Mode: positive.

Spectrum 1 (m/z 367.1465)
350.9152  6
343.8160  12
342.0897  9
332.1118  8 "C17H18NO6+ (loss of H2O + NH3)"
327.0765  12
271.1136  6 "C13H19O6+ (loss of C4H4N2O)"
270.9307  11
267.9624  12
252.0430  8
247.1042  25 "C13H15N2O3+ (loss of C4H8O4)"
239.0324  5
230.0800  35 "C13H12NO3+ (loss of C4H11NO4)"
217.7981  5
213.1262  9 "C15H17O+ (loss of C2H6N2O6)"
207.0193  12
205.0948  24 "C11H13N2O2+ (loss of C6H10O5)"
200.0484  13
195.0800  7 "C14H11O+ (loss of C3H12N2O6)"
192.0631  6 "C10H10NO3+ (loss of C7H13NO4)"
190.9995  8
188.1244  5
188.0679  100 "C11H10NO2+ (loss of C6H13NO5)"
187.1208  11 "C12H15N2+ (loss of C5H8O7)"
186.0839  10
174.0865  12
163.0353  10
146.0582  23 "C9H8NO+"
144.0794  12 "C10H10N+"
130.0655  12
127.0379  12 "C6H7O3+"
118.0629  37
103.0375  13 "C4H7O3+"
81.0341  12
C17H23N2O7+; most likely C17H22N2O7 as [M+H]+. No structure assigned. Confidence 0.82. Retention time: 226 s.

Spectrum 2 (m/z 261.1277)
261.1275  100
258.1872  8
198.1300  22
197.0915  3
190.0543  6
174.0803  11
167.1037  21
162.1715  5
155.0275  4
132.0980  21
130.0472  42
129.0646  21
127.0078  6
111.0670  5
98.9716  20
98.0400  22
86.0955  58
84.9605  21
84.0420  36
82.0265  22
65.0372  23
Fragments with one fitting formula: 86.0955 C5H12N+. Possible markers: 86.0955 (leucine or isoleucine immonium). Retention time: 272 s.

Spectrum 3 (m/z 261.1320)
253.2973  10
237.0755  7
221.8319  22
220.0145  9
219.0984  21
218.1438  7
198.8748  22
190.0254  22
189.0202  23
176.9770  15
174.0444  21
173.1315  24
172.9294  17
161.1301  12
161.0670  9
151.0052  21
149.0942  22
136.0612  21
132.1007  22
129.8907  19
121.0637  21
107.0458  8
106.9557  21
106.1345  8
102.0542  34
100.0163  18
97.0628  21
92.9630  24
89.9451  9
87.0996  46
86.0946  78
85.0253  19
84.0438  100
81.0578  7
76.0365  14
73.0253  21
Fragments with one fitting formula: 102.0542 C4H8NO2+, 84.0438 C4H6NO+. Possible markers: 84.0438 (glutamate or glutamine fragment). Retention time: 279 s.

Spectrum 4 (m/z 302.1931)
302.1934  13 "C15H28NO5+ (precursor)"
124.1174  8
123.1147  29 "C9H15+ (loss of C6H13NO5)"
103.0930  14
102.1331  6
102.0904  100 "C5H12NO+"
95.0831  9
81.0686  7 "C6H9+"
57.0693  4 "C4H9+"
C15H28NO5+; most likely C15H27NO5 as [M+H]+. No structure assigned. A better scan would help confirm this. Confidence 0.77. Retention time: 313 s.
Possible structures for C15H27NO5 [M+H]+ (probability): CC1(C)CC(OC(=O)CCC(=O)O)CC(C)(C)N1CCO, p=16% | not listed, p=84%

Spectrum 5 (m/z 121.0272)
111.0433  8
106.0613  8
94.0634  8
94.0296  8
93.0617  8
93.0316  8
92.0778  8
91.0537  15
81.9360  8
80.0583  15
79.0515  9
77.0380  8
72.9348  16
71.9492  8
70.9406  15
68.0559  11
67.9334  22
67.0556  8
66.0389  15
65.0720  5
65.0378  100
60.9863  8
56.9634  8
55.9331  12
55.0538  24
Composition C7H5O2+; not identified further. Some main peaks are unassigned, so the spectrum may be mixed. Retention time: 330 s.

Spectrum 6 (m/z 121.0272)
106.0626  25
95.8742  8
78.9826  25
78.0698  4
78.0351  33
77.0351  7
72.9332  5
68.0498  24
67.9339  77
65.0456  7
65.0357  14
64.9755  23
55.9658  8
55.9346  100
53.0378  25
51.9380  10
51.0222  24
Composition C7H5O2+; not identified further. A better scan would help confirm this. Some main peaks are unassigned, so the spectrum may be mixed. Retention time: 496 s.

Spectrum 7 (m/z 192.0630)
192.0607  9
176.9651  7
163.9833  7
162.0532  28 "C9H8NO2+ (loss of CH2O)"
136.0963  7
134.8909  5
133.0109  6
131.0844  9
122.0304  17
121.0628  10 "C8H9O+ (loss of C2HNO2)"
121.0264  100 "C7H5O2+ (loss of C3H5NO)"
120.0427  63 "C7H6NO+ (loss of C3H4O2)"
119.0454  9
107.0478  16 "C7H7O+ (loss of C3H3NO2)"
95.0131  9
82.0386  8
80.0568  9
58.9589  7
Best ion formula, uncertain: C10H10NO3+. Confidence 0.59. Retention time: 1235 s.

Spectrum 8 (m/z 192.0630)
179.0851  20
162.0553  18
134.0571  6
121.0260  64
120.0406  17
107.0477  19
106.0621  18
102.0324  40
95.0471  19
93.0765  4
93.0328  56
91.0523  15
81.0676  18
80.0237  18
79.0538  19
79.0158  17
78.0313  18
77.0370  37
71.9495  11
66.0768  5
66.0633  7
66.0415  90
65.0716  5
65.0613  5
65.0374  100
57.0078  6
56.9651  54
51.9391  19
Best ion formula, uncertain: C10H10NO3+. This spectrum alone may not be enough to confirm it. Some main peaks are unassigned, so the spectrum may be mixed. Retention time: 1339 s.

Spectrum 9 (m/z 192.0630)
134.0588  11 "C8H8NO+ (loss of C2H2O2)"
133.0522  12 "C8H7NO+•"
122.0311  17
121.0266  12 "C7H5O2+ (loss of C3H5NO)"
119.0495  12
115.0528  11 "C9H7+ (loss of CH3NO3)"
107.0475  18 "C7H7O+ (loss of C3H3NO2)"
105.0681  11 "C8H9+ (loss of C2HNO3)"
103.0513  8
95.0490  11 "C6H7O+ (loss of C4H3NO2)"
93.0312  20
78.0323  11 "C5H4N+ (loss of C5H6O3)"
77.0362  39
71.9489  10
68.0481  11 "C4H6N+ (loss of C6H4O3)"
67.0560  11
66.0437  22
65.0718  5
65.0380  100 "C5H5+ (loss of C5H5NO3)"
58.9588  7
53.0374  5 "C4H5+ (loss of C6H5NO3)"
52.0187  12 "C3H2N+ (loss of C7H8O3)"
Best ion formula, uncertain: C10H10NO3+. A better scan would help confirm this. Confidence 0.73. Retention time: 1384 s.

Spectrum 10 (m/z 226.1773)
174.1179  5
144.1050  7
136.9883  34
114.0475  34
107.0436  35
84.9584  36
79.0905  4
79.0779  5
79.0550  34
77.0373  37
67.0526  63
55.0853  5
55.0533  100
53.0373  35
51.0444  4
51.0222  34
Best ion formula, uncertain: C13H24NO2+. Retention time: 1533 s.

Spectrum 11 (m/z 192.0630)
192.0628  25 "C10H10NO3+ (precursor)"
164.1014  7
163.0552  13
162.0524  39
149.1303  6
149.0418  7
145.0992  7
135.0418  7
133.0951  6
124.9671  5
123.0793  6
121.0269  100 "C7H5O2+ (loss of C3H5NO)"
120.0929  8
120.0416  26
111.9666  5
107.0491  16 "C7H7O+ (loss of C3H3NO2)"
106.0734  13
93.0519  6
93.0327  7 "C6H5O+ (loss of C4H5NO2)"
91.0528  7 "C7H7+ (loss of C3H3NO3)"
79.0530  7 "C6H7+ (loss of C4H3NO3)"
78.0317  7
67.0522  6
65.0388  13 "C5H5+ (loss of C5H5NO3)"
Best ion formula, uncertain: C10H10NO3+. Confidence 0.59. Retention time: 1687 s.

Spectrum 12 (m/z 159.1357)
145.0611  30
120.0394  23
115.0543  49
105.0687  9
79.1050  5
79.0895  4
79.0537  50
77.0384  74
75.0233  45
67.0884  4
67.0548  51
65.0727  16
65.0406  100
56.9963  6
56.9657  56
Best ion formula, uncertain: C9H19O2+. A better scan would help confirm this. Some main peaks are unassigned, so the spectrum may be mixed. Retention time: 1714 s.

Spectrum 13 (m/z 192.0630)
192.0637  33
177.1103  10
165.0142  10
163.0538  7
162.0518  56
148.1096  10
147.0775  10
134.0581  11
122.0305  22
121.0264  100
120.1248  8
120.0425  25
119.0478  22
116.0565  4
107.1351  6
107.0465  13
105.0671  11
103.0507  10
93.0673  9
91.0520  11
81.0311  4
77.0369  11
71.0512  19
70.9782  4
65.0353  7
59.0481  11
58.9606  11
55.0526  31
Best ion formula, uncertain: C10H10NO3+. A better scan would help confirm this. Retention time: 1729 s.

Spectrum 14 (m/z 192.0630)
134.8907  34
134.0561  32
126.0697  11
121.0619  36
121.0266  70 "C7H5O2+ (loss of C3H5NO)"
120.0892  4
120.0429  67 "C7H6NO+ (loss of C3H4O2)"
107.0463  66
106.0763  36 "C8H10+•"
105.0982  5
105.0697  44 "C8H9+ (loss of C2HNO3)"
105.0308  33
94.0364  34
91.0501  9
79.0537  33 "C6H7+ (loss of C4H3NO3)"
77.0363  35
77.0006  34
76.0150  30
65.9973  5 "C3NO+ (loss of C7H10O2)"
65.0715  4
65.0380  100 "C5H5+ (loss of C5H5NO3)"
58.0631  32
51.0525  5
51.0234  67 "C4H3+ (loss of C6H7NO3)"
Best ion formula, uncertain: C10H10NO3+. This spectrum alone may not be enough to confirm it. Confidence 0.65. Retention time: 1790 s.

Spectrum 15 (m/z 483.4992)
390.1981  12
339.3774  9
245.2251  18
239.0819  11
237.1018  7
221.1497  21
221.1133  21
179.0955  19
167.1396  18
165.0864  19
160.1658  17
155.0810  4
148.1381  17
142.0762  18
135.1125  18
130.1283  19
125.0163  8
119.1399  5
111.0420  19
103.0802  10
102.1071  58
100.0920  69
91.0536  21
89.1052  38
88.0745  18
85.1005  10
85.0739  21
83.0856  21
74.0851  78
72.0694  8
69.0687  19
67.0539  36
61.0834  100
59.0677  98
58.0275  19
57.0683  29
Fragments with one fitting formula: 91.0536 C7H7+, 88.0745 C4H10NO+, 85.1005 C6H13+, 83.0856 C6H11+, 69.0687 C5H9+, 67.0539 C5H7+, 58.0275 C2H4NO+. Possible markers: 91.0536 (benzyl or tropylium). Retention time: 2214 s.

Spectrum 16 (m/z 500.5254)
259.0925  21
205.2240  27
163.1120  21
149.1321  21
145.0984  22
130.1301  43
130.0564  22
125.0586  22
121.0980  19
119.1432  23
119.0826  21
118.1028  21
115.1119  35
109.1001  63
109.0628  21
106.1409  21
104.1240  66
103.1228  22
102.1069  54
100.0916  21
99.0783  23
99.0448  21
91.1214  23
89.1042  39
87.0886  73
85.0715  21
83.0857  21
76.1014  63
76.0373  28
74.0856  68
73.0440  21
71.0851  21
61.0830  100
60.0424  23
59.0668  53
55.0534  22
Fragments with one fitting formula: 149.1321 C11H17+, 109.1001 C8H13+, 103.1228 C5H15N2+, 83.0857 C6H11+, 71.0851 C5H11+, 55.0534 C4H7+. Retention time: 2222 s.

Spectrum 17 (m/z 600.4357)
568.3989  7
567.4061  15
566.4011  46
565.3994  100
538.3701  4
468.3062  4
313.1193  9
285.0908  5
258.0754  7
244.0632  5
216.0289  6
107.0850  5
Losses from the precursor: H2O + NH3 to 565.3994. Fragments with one fitting formula: 107.0850 C8H11+. Retention time: 2237 s.

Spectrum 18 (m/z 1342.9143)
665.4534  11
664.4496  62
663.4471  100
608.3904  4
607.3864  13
Composition C84H130NO8P2+; not identified further. This ion alone may not settle the call. Some main peaks are unassigned, so the spectrum may be mixed. Retention time: 2344 s.

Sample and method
Source: Brachypodium distachyon
Mass spectrometer: 6520 Quadrupole Time-of-Flight LC/MS
This injection: strain: Bd21 and SBW25; material: plant growth solution
Study: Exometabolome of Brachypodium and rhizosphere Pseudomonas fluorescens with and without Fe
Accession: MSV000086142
